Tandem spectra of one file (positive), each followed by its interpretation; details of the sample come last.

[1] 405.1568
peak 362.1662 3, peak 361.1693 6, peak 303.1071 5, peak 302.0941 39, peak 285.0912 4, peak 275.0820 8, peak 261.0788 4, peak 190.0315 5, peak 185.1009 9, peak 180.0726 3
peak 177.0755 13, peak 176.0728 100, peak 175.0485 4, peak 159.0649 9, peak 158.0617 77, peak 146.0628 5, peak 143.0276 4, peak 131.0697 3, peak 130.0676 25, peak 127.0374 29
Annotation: Candidate ion formulas, none certain: C19H25N4O4S+ (79% of fragment height). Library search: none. Eluted at 136 s.

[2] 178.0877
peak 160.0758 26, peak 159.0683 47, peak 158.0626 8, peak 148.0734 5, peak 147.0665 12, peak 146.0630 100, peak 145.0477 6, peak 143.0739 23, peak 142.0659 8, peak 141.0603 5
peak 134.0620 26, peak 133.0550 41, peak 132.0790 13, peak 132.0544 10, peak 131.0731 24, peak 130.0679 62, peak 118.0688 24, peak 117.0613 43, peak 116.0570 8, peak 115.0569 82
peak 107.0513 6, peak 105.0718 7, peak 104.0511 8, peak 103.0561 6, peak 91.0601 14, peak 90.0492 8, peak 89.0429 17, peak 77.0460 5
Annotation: Precursor loses CH4O to 146.0630. Formula: undetermined. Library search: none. Eluted at 156 s.

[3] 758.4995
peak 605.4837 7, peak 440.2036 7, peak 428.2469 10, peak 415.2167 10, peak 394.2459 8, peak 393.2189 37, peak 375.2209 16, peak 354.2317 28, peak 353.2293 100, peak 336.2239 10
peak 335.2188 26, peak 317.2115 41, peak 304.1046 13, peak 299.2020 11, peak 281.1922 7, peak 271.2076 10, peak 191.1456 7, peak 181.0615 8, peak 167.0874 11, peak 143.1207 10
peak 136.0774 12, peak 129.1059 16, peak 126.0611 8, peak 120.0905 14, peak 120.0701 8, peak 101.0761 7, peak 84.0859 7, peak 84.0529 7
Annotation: Tentatively 6-keto-PGF1a, CCCCCC(O)C=CC1C(O)CC(O)C1CC(=O)CCCCC(=O)O or a related isomer (C20H34O6, [2M+NH4]+). This ion alone may not settle the call. (p = 0.59). Eluted at 266 s.

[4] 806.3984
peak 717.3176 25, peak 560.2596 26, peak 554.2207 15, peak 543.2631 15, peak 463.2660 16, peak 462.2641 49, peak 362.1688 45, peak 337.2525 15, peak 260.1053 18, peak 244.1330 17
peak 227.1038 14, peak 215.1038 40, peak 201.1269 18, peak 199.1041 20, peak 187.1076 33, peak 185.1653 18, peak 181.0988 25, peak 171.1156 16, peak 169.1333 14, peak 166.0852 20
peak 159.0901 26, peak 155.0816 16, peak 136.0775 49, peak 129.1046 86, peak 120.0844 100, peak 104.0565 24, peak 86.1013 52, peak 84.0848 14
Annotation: Small ions: 171.1156 C13H15+, 169.1333 C9H17N2O+. Formula: undetermined. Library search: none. Eluted at 280 s.

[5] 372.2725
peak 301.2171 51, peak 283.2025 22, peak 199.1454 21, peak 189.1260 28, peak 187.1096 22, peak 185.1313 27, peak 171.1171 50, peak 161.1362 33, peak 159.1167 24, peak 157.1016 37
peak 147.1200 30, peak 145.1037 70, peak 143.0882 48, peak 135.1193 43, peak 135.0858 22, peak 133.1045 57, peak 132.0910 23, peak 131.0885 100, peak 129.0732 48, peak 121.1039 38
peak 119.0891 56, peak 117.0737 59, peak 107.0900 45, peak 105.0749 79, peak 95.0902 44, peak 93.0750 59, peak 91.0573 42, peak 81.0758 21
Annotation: Fragments: 189.1260 C13H17O+, 171.1171 C13H15+, 157.1016 C12H13+. Ion formula C20H38NO5+; adduct and structure open. Some main peaks are unassigned, so the spectrum may be mixed. Eluted at 295 s.

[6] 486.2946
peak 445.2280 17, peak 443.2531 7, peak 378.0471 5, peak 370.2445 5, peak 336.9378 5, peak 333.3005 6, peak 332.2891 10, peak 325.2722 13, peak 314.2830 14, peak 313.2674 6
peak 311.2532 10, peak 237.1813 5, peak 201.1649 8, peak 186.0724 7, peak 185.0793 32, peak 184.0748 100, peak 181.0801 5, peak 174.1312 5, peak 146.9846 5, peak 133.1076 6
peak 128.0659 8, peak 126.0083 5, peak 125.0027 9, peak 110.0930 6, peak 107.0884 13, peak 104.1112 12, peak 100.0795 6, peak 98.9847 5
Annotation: Tentative composition C25H45NO6P+. This ion alone may not settle the call. (p = 0.61). Eluted at 386 s.

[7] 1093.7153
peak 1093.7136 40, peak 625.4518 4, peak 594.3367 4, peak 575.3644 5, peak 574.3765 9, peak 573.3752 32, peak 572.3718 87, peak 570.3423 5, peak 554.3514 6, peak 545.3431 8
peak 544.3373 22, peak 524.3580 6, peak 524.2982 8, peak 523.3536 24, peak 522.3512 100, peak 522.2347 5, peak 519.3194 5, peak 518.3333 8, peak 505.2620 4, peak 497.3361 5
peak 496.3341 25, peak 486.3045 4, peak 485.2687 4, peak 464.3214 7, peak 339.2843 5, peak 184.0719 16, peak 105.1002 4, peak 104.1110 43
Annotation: Tentative composition C54H108N2NaO14P2+. This ion alone may not settle the call. Some main peaks are unassigned, so the spectrum may be mixed. Eluted at 411 s.

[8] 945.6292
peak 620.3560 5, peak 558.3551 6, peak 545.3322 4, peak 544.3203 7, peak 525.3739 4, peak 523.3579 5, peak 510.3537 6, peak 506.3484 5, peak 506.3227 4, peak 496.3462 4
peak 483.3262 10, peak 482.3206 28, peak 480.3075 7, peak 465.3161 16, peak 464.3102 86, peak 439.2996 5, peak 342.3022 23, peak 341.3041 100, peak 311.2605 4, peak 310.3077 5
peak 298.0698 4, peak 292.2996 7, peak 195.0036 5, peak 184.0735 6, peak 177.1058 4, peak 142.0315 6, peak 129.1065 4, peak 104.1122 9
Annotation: Tentative composition C46H95N2O13P2+. This ion alone may not settle the call. (p = 0.53). Eluted at 423 s.

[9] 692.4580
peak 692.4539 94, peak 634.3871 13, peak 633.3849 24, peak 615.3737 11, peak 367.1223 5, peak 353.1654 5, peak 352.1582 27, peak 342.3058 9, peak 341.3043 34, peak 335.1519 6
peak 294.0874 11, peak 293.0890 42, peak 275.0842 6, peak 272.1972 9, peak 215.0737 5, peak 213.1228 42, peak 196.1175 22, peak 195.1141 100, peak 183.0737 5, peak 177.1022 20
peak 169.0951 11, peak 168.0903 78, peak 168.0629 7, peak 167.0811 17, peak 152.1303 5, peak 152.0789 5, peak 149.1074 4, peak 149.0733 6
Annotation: Precursor loses C3H9N to 633.3849. Small ions: 167.0811 C8H11N2O2+. Formula: undetermined. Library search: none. Eluted at 438 s.

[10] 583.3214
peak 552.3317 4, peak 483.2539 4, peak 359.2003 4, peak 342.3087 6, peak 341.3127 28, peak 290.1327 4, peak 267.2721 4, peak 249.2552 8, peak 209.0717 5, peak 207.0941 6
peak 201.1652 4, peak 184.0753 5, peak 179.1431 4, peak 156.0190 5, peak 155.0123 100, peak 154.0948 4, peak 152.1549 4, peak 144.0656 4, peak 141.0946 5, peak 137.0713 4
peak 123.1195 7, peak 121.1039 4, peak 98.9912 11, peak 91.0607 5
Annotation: Tentative composition C27H52O11P+. This ion alone may not settle the call. (p = 0.77). Eluted at 451 s.

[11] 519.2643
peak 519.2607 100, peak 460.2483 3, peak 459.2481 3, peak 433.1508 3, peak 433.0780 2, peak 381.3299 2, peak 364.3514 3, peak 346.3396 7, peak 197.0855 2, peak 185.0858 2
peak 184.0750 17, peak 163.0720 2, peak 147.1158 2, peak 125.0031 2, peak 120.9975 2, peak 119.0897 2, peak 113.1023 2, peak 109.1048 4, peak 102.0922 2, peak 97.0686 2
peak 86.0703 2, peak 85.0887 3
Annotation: Small ions: 147.1158 C11H15+, 86.0703 C3H8N3+. Formula: undetermined. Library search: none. Eluted at 459 s.

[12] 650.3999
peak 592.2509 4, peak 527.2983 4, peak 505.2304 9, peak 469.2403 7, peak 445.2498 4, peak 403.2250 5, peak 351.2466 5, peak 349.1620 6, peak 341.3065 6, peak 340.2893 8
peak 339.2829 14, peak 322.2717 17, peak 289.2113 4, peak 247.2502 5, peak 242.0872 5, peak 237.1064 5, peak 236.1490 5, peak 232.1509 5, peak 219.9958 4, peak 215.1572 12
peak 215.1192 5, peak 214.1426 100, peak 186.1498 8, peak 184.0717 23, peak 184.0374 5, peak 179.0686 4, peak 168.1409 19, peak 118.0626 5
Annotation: Tentative composition C32H61NO10P+. Likely class: Glycerophospholipids. (p = 0.76). Eluted at 461 s.

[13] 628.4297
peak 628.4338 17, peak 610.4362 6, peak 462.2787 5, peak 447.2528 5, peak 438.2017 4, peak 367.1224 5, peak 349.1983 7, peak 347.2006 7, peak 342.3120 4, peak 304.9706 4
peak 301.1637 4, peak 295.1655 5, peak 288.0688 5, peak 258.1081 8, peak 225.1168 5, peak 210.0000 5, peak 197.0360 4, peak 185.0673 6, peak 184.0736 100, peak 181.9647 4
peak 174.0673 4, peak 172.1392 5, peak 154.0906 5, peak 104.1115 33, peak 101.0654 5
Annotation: Peaks explained: 295.1655 C13H28O5P+, 258.1081 C8H21NO6P+, 197.0360 C9H10O3P+. Probably LPC 26:4, C34H62NO7P, as [M+H]+. (p = 0.73). Eluted at 477 s.

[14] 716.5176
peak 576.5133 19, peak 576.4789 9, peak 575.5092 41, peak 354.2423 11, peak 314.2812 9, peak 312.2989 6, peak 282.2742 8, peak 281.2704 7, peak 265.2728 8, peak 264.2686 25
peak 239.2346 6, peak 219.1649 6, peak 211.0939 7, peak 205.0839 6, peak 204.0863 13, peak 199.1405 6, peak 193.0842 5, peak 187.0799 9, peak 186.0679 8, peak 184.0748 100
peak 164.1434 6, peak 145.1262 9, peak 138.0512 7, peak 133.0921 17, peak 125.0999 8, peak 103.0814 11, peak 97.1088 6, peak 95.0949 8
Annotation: Peaks explained: 264.2686 C18H34N+, 204.0863 C8H14NO5+. Tentative composition C39H75NO8P+. Eluted at 539 s.

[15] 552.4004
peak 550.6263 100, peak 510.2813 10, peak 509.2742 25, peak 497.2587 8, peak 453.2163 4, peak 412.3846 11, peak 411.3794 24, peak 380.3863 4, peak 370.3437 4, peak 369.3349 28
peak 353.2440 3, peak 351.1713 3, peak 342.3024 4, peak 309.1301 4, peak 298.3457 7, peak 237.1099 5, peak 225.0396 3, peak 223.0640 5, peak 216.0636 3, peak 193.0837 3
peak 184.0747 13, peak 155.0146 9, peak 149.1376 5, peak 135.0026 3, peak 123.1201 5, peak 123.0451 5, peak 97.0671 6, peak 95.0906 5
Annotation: Tentative composition C28H59NO7P+. Some main peaks are unassigned, so the spectrum may be mixed. Eluted at 545 s.

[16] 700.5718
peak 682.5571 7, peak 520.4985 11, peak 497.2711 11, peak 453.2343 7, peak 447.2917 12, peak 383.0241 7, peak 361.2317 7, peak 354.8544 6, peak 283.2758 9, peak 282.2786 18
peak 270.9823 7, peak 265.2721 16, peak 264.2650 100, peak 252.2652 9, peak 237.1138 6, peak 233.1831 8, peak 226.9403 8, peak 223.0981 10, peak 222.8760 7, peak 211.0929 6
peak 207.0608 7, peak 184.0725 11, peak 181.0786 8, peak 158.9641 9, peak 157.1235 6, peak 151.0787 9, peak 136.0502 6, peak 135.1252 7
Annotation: Ion formula C40H78NO8+; adduct and structure open. A better scan would help confirm this. Some main peaks are unassigned, so the spectrum may be mixed. Eluted at 629 s.

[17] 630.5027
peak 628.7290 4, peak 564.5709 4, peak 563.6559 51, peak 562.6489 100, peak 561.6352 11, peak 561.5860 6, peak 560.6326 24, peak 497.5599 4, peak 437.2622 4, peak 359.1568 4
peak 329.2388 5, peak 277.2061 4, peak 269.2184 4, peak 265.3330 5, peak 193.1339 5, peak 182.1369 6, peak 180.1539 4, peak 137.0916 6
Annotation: Likely inorganic or metal-containing ion. (p = 0.65). Eluted at 759 s.

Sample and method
Sample origin: Mus musculus
MS platform: maXis 4G
Material: colon
Treatment: glycocholic acid gavage
Extract: methanol-water (7:3)
Data set: Bile acids gavage experiment
Accession: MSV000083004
